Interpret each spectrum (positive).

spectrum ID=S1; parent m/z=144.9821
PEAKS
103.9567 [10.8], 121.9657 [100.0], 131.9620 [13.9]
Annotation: Reads as inorganic or metal-containing ion. Estimated probability 0.80. Retention time: 525 s.

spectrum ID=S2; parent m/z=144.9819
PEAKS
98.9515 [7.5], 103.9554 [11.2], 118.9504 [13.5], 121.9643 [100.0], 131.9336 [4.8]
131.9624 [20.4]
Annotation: Reads as inorganic or metal-containing ion. Estimated probability 0.80. Retention time: 597 s.

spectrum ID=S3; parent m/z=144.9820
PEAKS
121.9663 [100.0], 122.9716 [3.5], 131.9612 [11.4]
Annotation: Reads as inorganic or metal-containing ion. Estimated probability 0.80. Retention time: 587 s.

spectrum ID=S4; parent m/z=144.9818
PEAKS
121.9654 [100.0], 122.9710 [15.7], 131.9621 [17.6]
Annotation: Reads as inorganic or metal-containing ion. Estimated probability 0.80. Retention time: 609 s.

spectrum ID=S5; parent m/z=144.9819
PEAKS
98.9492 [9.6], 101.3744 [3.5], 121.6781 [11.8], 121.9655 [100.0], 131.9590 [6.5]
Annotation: Tentative composition C2H7ClO3P+. Much of the strong signal is not assigned to this ion. Retention time: 628 s.

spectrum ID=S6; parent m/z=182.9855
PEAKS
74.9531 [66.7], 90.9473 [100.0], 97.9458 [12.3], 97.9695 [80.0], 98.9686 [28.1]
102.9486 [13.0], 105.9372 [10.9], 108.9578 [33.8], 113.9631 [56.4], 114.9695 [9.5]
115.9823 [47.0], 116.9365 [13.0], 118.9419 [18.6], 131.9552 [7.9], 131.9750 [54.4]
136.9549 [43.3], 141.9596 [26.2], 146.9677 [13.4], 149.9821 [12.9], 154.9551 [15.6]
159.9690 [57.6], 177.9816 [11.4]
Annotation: Reads as inorganic or metal-containing ion. Estimated probability 0.80. Retention time: 675 s.

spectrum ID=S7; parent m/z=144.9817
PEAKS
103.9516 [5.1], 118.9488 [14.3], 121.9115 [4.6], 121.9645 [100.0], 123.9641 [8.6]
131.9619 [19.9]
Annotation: Reads as inorganic or metal-containing ion. Estimated probability 0.80. Retention time: 642 s.

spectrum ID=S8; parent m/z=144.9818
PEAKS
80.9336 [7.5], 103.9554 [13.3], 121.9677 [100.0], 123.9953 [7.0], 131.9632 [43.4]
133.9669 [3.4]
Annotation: Reads as inorganic or metal-containing ion. Estimated probability 0.80. Retention time: 512 s.

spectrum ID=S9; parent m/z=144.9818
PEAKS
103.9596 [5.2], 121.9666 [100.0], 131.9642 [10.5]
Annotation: Reads as inorganic or metal-containing ion. Estimated probability 0.80. Retention time: 642 s.

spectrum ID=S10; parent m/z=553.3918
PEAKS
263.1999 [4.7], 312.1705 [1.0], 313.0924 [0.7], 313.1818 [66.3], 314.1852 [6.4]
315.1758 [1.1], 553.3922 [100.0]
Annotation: Likely formula C30H58O5S ([M+Na]+, ion C30H58NaO5S+). Estimated probability 0.71. Retention time: 493 s.
Ranked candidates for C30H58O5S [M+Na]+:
- 37% Didodecyl 3,3'-sulphinylbispropionate, CCCCCCCCCCCCOC(=O)CC[S+]([O-])CCC(=O)OCCCCCCCCCCCC
- 63% other

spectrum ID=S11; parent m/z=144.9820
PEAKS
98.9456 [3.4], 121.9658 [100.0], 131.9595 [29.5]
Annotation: Tentative composition C2H7ClO3P+. Much of the strong signal is not assigned to this ion. Retention time: 534 s.

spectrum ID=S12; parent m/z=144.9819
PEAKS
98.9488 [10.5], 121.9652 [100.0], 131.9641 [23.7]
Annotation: Tentative composition C2H7ClO3P+. Much of the strong signal is not assigned to this ion. Retention time: 518 s.

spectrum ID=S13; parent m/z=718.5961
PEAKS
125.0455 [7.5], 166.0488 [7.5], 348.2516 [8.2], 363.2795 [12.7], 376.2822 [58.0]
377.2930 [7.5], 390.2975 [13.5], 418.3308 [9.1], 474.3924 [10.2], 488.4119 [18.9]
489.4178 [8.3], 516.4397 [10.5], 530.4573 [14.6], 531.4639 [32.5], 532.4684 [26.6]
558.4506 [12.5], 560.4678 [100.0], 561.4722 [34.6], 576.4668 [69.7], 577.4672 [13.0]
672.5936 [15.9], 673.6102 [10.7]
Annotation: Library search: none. Tentative formulas, best first: C44H80NO6+ 0.13. Retention time: 581 s.

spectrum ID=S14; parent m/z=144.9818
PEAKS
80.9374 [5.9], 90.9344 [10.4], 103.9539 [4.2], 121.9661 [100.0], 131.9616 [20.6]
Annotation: Reads as inorganic or metal-containing ion. Estimated probability 0.80. Retention time: 666 s.

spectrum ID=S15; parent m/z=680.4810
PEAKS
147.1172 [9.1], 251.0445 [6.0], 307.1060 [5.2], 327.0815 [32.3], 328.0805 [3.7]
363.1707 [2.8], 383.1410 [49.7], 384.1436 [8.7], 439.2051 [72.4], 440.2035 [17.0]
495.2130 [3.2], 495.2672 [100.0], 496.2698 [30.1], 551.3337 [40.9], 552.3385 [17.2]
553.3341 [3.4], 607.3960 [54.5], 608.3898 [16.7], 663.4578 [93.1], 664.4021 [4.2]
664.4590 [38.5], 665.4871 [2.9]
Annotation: [M+NH4]+ of C42H63O4P, probably Tris(2,4-di-tert-butylphenyl)phosphate, CC(C)(C)c1ccc(OP(=O)(Oc2ccc(C(C)(C)C)cc2C(C)(C)C)Oc2ccc(C(C)(C)C)cc2C(C)(C)C)c(C(C)(C)C)c1. Class: Organic phosphoric acids and derivatives. Estimated probability 0.84. Retention time: 576 s.
Fragment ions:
- 147.1172 = C11H15+
- 383.1410 = C22H24O4P+
- 439.2051 = C26H32O4P+
- 495.2672 = C30H40O4P+
- 551.3337 = C34H48O4P+
- 607.3960 = C38H56O4P+
- 608.3898 = C37H55NO4P+
- 663.4578 = C42H64O4P+
Ranked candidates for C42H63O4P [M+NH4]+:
- 84% Tris(2,4-di-tert-butylphenyl)phosphate, CC(C)(C)c1ccc(OP(=O)(Oc2ccc(C(C)(C)C)cc2C(C)(C)C)Oc2ccc(C(C)(C)C)cc2C(C)(C)C)c(C(C)(C)C)c1
- 16% other

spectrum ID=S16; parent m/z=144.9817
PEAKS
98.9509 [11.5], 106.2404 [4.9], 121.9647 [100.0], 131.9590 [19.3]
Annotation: Reads as inorganic or metal-containing ion. This scan alone may not settle the call. Estimated probability 0.68. Retention time: 661 s.

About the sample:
MS platform: Maxis II HD
Preparation in this study: Commercial lipid standards diluted in solvent, 5 uL injected, positive ion mode on a Maxis II HD qTOF.
Study design: Commercial lipid standards and lipid mixtures (sphingolipids, gangliosides, ceramides, fatty acid methyl esters) were analysed by qTOF mass spectrometry to build a reference spectral library. There is no biological comparison.
Run details: material: non-hydroxy ceramides standard; run type: standard
Project: Lipid standards and lipid mixtures
Accession: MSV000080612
